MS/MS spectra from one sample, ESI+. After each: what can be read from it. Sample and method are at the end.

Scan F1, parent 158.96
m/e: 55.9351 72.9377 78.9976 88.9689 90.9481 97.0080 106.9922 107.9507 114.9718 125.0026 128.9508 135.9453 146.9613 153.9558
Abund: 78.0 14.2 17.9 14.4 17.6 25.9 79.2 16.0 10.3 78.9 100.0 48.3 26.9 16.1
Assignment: Likely inorganic or metal-containing ion. RT 102 s.

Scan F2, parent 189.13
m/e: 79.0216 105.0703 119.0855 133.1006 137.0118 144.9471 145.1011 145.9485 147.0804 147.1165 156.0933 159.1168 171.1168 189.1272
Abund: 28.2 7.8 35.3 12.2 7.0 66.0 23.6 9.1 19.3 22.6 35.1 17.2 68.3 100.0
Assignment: No formula scored well. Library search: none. RT 103 s.

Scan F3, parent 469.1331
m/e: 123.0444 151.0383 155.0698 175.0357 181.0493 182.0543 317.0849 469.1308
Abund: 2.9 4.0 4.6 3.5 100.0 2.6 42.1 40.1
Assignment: No formula scored well. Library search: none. RT 104 s.

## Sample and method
Organism: Euphorbiaceae
Acquired on: Q-Exactive Plus
Preparation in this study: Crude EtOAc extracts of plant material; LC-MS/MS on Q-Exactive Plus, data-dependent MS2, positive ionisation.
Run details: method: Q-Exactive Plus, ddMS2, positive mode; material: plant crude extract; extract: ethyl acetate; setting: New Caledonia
Study: New Caledonian Euphorbiaceae part2
Repository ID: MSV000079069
